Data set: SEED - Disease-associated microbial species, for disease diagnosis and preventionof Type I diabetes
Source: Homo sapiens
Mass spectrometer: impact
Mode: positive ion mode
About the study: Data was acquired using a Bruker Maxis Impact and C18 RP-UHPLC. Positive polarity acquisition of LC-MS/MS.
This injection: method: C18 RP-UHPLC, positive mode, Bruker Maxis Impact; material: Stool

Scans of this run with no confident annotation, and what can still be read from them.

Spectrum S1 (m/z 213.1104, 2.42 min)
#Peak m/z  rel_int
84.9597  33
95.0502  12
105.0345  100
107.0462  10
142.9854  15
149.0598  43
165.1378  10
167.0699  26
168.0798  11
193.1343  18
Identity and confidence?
Likely formula C11H16O4 ([M+H]+, ion C11H17O4+). A better scan would help confirm this.
Peaks: 95.0502 C6H7O+; 105.0345 C7H5O+; 149.0598 C9H9O2+ (loss of C2H8O2); 167.0699 C9H11O3+ (loss of C2H6O)
Possible structures for C11H16O4 [M+H]+ (probability): 4-(3-hydroxypropyl)-2,6-dimethoxyphenol, COc1cc(CCCO)cc(OC)c1O 10%; 2-[2-hydroxyethoxy(phenyl)methoxy]ethanol, OCCOC(OCCO)c1ccccc1 3%; something else 87%

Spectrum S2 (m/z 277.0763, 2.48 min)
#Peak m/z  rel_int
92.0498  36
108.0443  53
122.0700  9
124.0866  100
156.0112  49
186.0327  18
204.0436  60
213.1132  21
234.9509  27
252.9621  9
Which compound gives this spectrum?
Tentative composition C12H13N4O2S+.
Peaks: 92.0498 C6H6N+; 108.0443 C6H6NO+; 122.0700 C6H8N3+; 124.0866 C6H10N3+; 156.0112 C6H6NO2S+; 186.0327 C6H8N3O2S+ (loss of C6H5N); 213.1132 C12H13N4+ (loss of O2S)

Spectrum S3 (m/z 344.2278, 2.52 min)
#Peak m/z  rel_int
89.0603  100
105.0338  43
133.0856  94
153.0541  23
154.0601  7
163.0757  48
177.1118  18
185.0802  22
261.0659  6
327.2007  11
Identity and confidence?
Likely heptaethylene glycol, OCCOCCOCCOCCOCCOCCOCCO (C14H30O8, [M+NH4]+).
Peaks: 89.0603 C4H9O2+ (piece *CCOCCO); 105.0338 C7H5O+; 133.0856 C6H13O3+ (piece *CCOCCOCCO); 153.0541 C8H9O3+; 163.0757 C10H11O2+; 177.1118 C8H17O4+ (piece *CCOCCOCCOCCO); 185.0802 C9H13O4+; 327.2007 C14H31O8+ (loss of NH3)
Possible structures for C14H30O8 [M+NH4]+ (probability): heptaethylene glycol, OCCOCCOCCOCCOCCOCCOCCO 73%; something else 27%
